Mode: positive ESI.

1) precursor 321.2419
**> 40 %** 107.085 [C8H11+] 275.200 [C18H27O2+ (loss of C2H6O)]
**10–40 %** 79.054 [C6H7+] 81.070 [C6H9+] 85.065 [C5H9O+] 87.081 [C5H11O+] 91.054 [C7H7+] 93.070 [C7H9+] 95.085 [C7H11+] 97.065 [C6H9O+] 97.101 [C7H13+] 105.070 [C8H9+] 109.065 [C7H9O+] 109.101 [C8H13+] 119.086 [C9H11+] 121.101 [C9H13+] 125.096 [C8H13O+] 131.086 [C10H11+] 133.101 [C10H13+] 135.117 [C10H15+] 145.101 [C11H13+] 147.117 [C11H15+] 149.096 [C10H13O+] 159.117 [C12H15+] 217.143 219.175 [C15H23O+] 257.190 [C18H25O+ (loss of C2H8O2)] 321.241 [precursor]
ID: Tentatively the lipid FA 18:4;O ethyl ester (C20H32O3, [M+H]+). Elutes at 702 s.

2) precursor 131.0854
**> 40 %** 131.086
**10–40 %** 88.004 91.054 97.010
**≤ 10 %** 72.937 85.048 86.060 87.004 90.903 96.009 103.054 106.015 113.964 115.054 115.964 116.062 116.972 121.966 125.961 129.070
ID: Best ion formula, uncertain: C10H11+. Elutes at 705 s.

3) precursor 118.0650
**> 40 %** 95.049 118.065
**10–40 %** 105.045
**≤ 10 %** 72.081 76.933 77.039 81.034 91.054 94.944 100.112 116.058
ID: Best ion formula, uncertain: C8H8N+. A better scan would help confirm this. Elutes at 705 s.

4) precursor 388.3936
**> 40 %** 119.086 [C9H11+]
**10–40 %** 79.054 [C6H7+] 91.054 [C7H7+] 93.070 [C7H9+] 107.086 [C8H11+] 109.101 [C8H13+] 155.107 173.117 201.148 268.300 [C18H38N+] 275.200 388.394 [precursor]
**≤ 10 %** 71.049 81.070 [C6H9+] 83.086 [C6H11+] 95.086 [C7H11+] 97.065 97.101 [C7H13+] 105.070 [C8H9+] 117.070 [C9H9+] 121.101 [C9H13+] 125.096 133.101 [C10H13+] 135.080 145.101 [C11H13+] 147.117 159.117 [C12H15+] 217.143
ID: Best ion formula, uncertain: C27H50N+. Elutes at 706 s.
Candidates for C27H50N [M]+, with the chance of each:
  (4-ethylphenyl)methyl-hexadecyl-dimethylazanium, CCCCCCCCCCCCCCCC[N+](C)(C)Cc1ccc(CC)cc1 (0.44)
  not listed (0.56)

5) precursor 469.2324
**> 40 %** 343.225 361.235 [C20H34NaO4+] 469.232 [precursor]
**10–40 %** 148.997 [C2H7NaO4P+]
**≤ 10 %** 79.054 81.070 93.070 95.086 107.086 223.131 [C11H20NaO3+] 263.162 269.091 [C11H19NaO4P+] 274.154 311.293
ID: Best ion formula, uncertain: C22H39NaO7P+. Another ion of the same compound would help confirm this. Elutes at 707 s.

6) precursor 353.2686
**> 40 %** 81.070 [C6H9+] 93.070 [C7H9+] 95.086 [C7H11+] 109.101 [C8H13+] 121.101 [C9H13+] 261.221 [C18H29O+ (loss of C3H8O3)]
**10–40 %** 79.054 [C6H7+] 91.054 [C7H7+] 105.070 [C8H9+] 107.085 [C8H11+] 119.085 [C9H11+] 123.117 [C9H15+] 131.085 [C10H11+] 133.101 [C10H13+] 135.117 [C10H15+] 145.101 [C11H13+] 147.117 [C11H15+] 149.133 [C11H17+] 159.117 [C12H15+] 161.133 [C12H17+] 163.148 [C12H19+] 173.133 [C13H17+] 187.148 [C14H19+] 243.211 [C18H27+] 335.258 [C21H35O3+ (loss of H2O)] 353.269 [precursor]
**≤ 10 %** 109.065 [C7H9O+] 137.132 [C10H17+]
ID: Tentatively the lipid MG 18:3 (C21H36O4, [M+H]+). Elutes at 709 s.

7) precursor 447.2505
**> 40 %** 91.054 [C7H7+] 98.984 [H4O4P+] 105.070 [C8H9+] 119.086 [C9H11+] 133.101 [C10H13+] 275.200 [C18H27O2+]
**10–40 %** 79.054 [C6H7+] 81.070 [C6H9+] 93.070 [C7H9+] 95.085 [C7H11+] 97.065 [C6H9O+] 97.101 [C7H13+] 107.085 [C8H11+] 117.070 [C9H9+] 121.101 [C9H13+] 125.096 [C8H13O+] 127.015 [C2H8O4P+] 131.086 [C10H11+] 145.101 [C11H13+] 147.117 [C11H15+] 149.096 [C10H13O+] 159.117 [C12H15+] 161.133 [C12H17+] 163.112 [C11H15O+] 173.132 [C13H17+] 177.127 [C12H17O+] 257.190 303.231 [C20H31O2+]
ID: Best ion formula, uncertain: C22H40O7P+. A better scan would help confirm this. Elutes at 709 s.

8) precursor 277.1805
**> 40 %** 79.054 [C6H7+] 93.070 [C7H9+] 107.086 [C8H11+] 121.101 [C9H13+] 135.117 [C10H15+]
**10–40 %** 81.070 [C6H9+] 91.054 [C7H7+] 95.086 [C7H11+] 105.070 [C8H9+] 109.101 [C8H13+] 119.086 [C9H11+] 133.101 [C10H13+] 137.060 [C8H9O2+] 147.117 [C11H15+] 149.133 [C11H17+]
**≤ 10 %** 83.086 [C6H11+] 95.049 [C6H7O+] 97.101 [C7H13+] 109.065 [C7H9O+] 117.070 [C9H9+] 131.085 [C10H11+] 145.101 [C11H13+] 159.117 [C12H15+] 161.133 [C12H17+] 163.148 [C12H19+] 171.116 235.169 [C15H23O2+ (loss of C2H2O)] 259.205
ID: Best ion formula, uncertain: C17H25O3+. Elutes at 712 s.

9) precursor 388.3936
**> 40 %** 91.054 [C7H7+] 388.394 [precursor]
**10–40 %** 296.330 [C20H42N+ (loss of C7H8)]
ID: N-Benzyldimethylstearyl ammonium, CCCCCCCCCCCCCCCCCC[N+](C)(C)Cc1ccccc1 or a close isomer (C27H50N, [M]+). Elutes at 714 s.
Candidates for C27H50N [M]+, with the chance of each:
  N-Benzyldimethylstearyl ammonium, CCCCCCCCCCCCCCCCCC[N+](C)(C)Cc1ccccc1 (0.96)
  not listed (0.04)

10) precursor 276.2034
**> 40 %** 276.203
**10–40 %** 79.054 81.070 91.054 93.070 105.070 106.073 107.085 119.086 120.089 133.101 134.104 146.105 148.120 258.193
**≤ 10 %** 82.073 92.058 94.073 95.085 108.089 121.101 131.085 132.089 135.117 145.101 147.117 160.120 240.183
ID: The ion is C18H27O2+. The selected precursor is its M+1 isotope peak. Elutes at 715 s.

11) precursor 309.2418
**> 40 %** 164.107 165.111 291.215
**10–40 %** 71.086 [C5H11+] 79.054 [C6H7+] 81.070 [C6H9+] 83.086 [C6H11+] 91.054 [C7H7+] 93.070 [C7H9+] 95.086 [C7H11+] 97.101 [C7H13+] 99.080 [C6H11O+] 105.070 [C8H9+] 107.086 [C8H11+] 109.101 [C8H13+] 119.086 [C9H11+] 121.101 [C9H13+] 125.096 [C8H13O+] 133.101 [C10H13+] 135.117 [C10H15+] 151.112 [C10H15O+] 277.216 [C18H29O2+ (loss of CH4O)]
**≤ 10 %** 95.049 [C6H7O+] 135.080 [C9H11O+] 145.101 [C11H13+] 147.117 [C11H15+] 161.133 [C12H17+] 179.143 [C12H19O+]
ID: The ion is C19H33O3+. A better scan would help confirm this. Elutes at 722 s.

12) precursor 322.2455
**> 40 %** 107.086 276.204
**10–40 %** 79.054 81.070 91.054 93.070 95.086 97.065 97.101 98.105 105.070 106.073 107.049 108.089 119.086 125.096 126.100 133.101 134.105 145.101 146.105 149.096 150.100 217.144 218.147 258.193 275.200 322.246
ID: The ion is C20H33O3+. The selected precursor is its M+1 isotope peak. Elutes at 722 s.

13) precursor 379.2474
**> 40 %** 379.246 [precursor]
**10–40 %** 269.153 287.164 315.195
**≤ 10 %** 79.054 [C6H7+] 81.070 [C6H9+] 91.054 [C7H7+] 93.070 [C7H9+] 95.086 [C7H11+] 97.101 [C7H13+] 105.070 [C8H9+] 107.086 [C8H11+] 109.101 [C8H13+] 119.086 [C9H11+] 121.065 [C8H9O+] 123.080 [C8H11O+] 125.096 [C8H13O+] 131.086 [C10H11+] 135.080 [C9H11O+] 137.096 [C9H13O+] 149.096 [C10H13O+] 151.075 [C9H11O2+] 173.096 [C12H13O+] 177.091 [C11H13O2+] 241.159 [C17H21O+] 259.169 [C17H23O2+] 333.205 [C18H30NaO4+ (loss of C2H6O)] 361.236 [C20H34NaO4+ (loss of H2O)]
ID: Best ion formula, uncertain: C20H36NaO5+. A better scan would help confirm this. Elutes at 722 s.

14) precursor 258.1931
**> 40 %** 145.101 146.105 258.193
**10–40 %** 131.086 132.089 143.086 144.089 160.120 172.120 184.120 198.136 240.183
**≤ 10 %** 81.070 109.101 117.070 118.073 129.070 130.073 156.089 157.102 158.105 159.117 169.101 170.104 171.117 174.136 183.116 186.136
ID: Best ion formula, uncertain: C18H25O+. The selected precursor is its M+1 isotope peak. Elutes at 725 s.

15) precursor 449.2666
**> 40 %** 79.054 [C6H7+] 81.070 [C6H9+] 93.070 [C7H9+] 98.984 [H4O4P+] 107.086 [C8H11+] 127.016 [C2H8O4P+] 277.216 [C18H29O2+]
**10–40 %** 71.086 [C5H11+] 91.054 [C7H7+] 95.086 [C7H11+] 97.101 [C7H13+] 99.081 [C6H11O+] 105.070 [C8H9+] 109.101 [C8H13+] 119.086 [C9H11+] 121.101 [C9H13+] 125.096 [C8H13O+] 133.101 [C10H13+] 135.117 [C10H15+] 147.117 [C11H15+] 151.112 [C10H15O+] 153.091 [C9H13O2+] 161.133 [C12H17+] 177.127 [C12H17O+] 217.143 [C11H21O4+] 241.195 [C18H25+] 259.206 305.247 [C20H33O2+]
ID: Best ion formula, uncertain: C22H42O7P+. Another ion of the same compound would help confirm this. Elutes at 725 s.

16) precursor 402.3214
**> 40 %** 109.101 [C8H13+] 173.117 [C9H17O3+] 201.149 [C11H21O3+]
**10–40 %** 79.054 [C6H7+] 81.070 [C6H9+] 83.086 [C6H11+] 91.054 [C7H7+] 93.070 [C7H9+] 95.085 [C7H11+] 97.101 [C7H13+] 105.070 [C8H9+] 107.086 [C8H11+] 119.086 [C9H11+] 121.101 [C9H13+] 125.096 [C8H13O+] 133.101 [C10H13+] 155.107 [C9H15O2+] 217.144 [C11H21O4+] 275.200
**≤ 10 %** 85.065 [C5H9O+] 97.065 [C6H9O+] 131.086 [C10H11+] 135.080 [C9H11O+] 145.101 [C11H13+] 147.117 [C11H15+] 159.117 [C12H15+] 167.142 [C11H19O+] 257.190
ID: Best ion formula, uncertain: C22H44NO5+. Elutes at 726 s.

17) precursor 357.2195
**> 40 %** 93.070 105.070 107.086 119.086 133.101 275.200 303.232
**10–40 %** 79.054 81.070 83.086 91.054 95.086 97.101 109.101 121.101 125.096 131.086 135.117 145.101 147.117 149.096 159.117 161.132 173.132 217.143 239.179 257.190 276.205
ID: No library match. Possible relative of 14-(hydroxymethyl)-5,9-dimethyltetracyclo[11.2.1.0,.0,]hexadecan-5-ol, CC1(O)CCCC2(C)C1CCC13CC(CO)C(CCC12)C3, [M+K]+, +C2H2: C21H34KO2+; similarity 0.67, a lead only. Ranked ion formulas (unconfirmed): C18H33N2O3S+, score 0.09. Fragments with one fitting formula: 173.132 C13H17+, 161.132 C12H17+, 159.117 C12H15+, 149.096 C10H13O+, 147.117 C11H15+, 145.101 C11H13+, 135.117 C10H15+, 133.101 C10H13+, 131.086 C10H11+, 125.096 C8H13O+, 121.101 C9H13+, 119.086 C9H11+, 109.101 C8H13+, 107.086 C8H11+, 105.070 C8H9+, 97.101 C7H13+, 95.086 C7H11+, 93.070 C7H9+, 91.054 C7H7+, 83.086 C6H11+, 81.070 C6H9+, 79.054 C6H7+. Elutes at 726 s.

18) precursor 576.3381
**> 40 %** 151.112 [C10H15O+] 293.211 [C18H29O3+] 321.242 [C20H33O3+]
**10–40 %** 71.086 [C5H11+] 81.070 [C6H9+] 93.070 [C7H9+] 95.049 [C6H7O+] 95.086 [C7H11+] 99.081 [C6H11O+] 109.101 [C8H13+] 119.086 [C9H11+] 137.096 [C9H13O+] 173.118 [C9H17O3+] 177.128 [C12H17O+] 275.200 [C18H27O2+] 439.233 467.226 495.259 [C26H39O9+ (loss of C2H11NO2)]
**≤ 10 %** 79.054 [C6H7+] 91.054 [C7H7+] 121.101 [C9H13+] 133.101 [C10H13+] 155.107 [C9H15O2+] 159.117 [C12H15+] 161.096 [C11H13O+] 201.149 [C11H21O3+] 257.190 [C18H25O+] 449.217
ID: Best ion formula, uncertain: C28H50NO11+. Another ion of the same compound would help confirm this. Elutes at 732 s.

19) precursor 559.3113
**> 40 %** 151.112 [C10H15O+] 275.200 [C18H27O2+] 293.211 [C18H29O3+] 321.242 [C20H33O3+]
**10–40 %** 71.086 [C5H11+] 81.070 [C6H9+] 91.054 [C7H7+] 93.070 [C7H9+] 95.049 [C6H7O+] 95.086 [C7H11+] 99.080 [C6H11O+] 109.101 [C8H13+] 119.086 [C9H11+] 121.101 [C9H13+] 137.096 [C9H13O+] 173.118 [C9H17O3+] 177.128 [C12H17O+] 439.232 [C23H35O8+]
**≤ 10 %** 79.054 [C6H7+] 107.086 [C8H11+] 131.085 [C10H11+] 133.101 [C10H13+] 155.107 [C9H15O2+] 159.117 [C12H15+] 165.128 [C11H17O+] 257.190 [C18H25O+] 447.348 495.258 [C26H39O9+ (loss of C2H8O2)]
ID: Best ion formula, uncertain: C28H47O11+. Elutes at 732 s.

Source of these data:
Sample origin: Solanum lycopersicum
Acquired on: Q Exactive
This injection: material: Seedling; extract: methanol-water (1:1); method: Scherzo column, positive ESI, Q Exactive; time: 24h
Title: Tomato Endophyte Positive Mode
